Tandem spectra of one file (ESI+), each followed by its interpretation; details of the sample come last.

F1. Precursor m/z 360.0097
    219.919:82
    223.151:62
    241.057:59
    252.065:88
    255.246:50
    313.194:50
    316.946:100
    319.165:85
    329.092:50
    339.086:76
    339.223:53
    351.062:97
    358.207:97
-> Best ion formula, uncertain: C13H11N3NaO4S2+. RT = 3.9 min

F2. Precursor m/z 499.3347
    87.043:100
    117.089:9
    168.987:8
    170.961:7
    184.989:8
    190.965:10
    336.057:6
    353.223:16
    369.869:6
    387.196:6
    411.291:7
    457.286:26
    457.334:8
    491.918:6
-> Mass differences fit C3H6 to 457.286. Low-mass fragments fit 87.043 C4H7O2+. Formula: undetermined. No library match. RT = 5.3 min

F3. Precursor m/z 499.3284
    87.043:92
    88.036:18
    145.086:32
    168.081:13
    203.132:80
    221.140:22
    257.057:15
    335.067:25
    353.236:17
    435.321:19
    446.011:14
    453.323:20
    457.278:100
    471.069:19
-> Mass differences fit CH2O2 to 453.323. Low-mass fragments fit 145.086 C7H13O3+, 87.043 C4H7O2+. Formula: undetermined. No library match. RT = 5.3 min

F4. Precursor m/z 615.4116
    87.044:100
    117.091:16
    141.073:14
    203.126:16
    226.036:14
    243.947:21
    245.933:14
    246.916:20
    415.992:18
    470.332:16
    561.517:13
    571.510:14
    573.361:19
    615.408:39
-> Best ion formula, uncertain: C33H59O10+. A better scan would help confirm this. RT = 5.9 min

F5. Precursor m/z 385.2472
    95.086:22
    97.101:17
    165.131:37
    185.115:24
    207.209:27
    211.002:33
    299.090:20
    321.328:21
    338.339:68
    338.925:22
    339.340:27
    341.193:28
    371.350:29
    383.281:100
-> Low-mass fragments fit 97.101 C7H13+, 95.086 C7H11+. Formula: undetermined. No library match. RT = 9.2 min

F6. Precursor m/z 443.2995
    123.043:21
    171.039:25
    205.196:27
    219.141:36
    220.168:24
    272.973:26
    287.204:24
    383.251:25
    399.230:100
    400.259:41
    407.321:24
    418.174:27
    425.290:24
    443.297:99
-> Mass differences fit HCl to 407.321. Low-mass fragments fit 171.039 C6H7N2O4+. Formula: undetermined. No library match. RT = 10.1 min

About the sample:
MS platform: maXis
Study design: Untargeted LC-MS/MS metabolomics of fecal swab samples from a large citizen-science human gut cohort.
Sample: run type: blank
Study: AmericanGut3K dataset
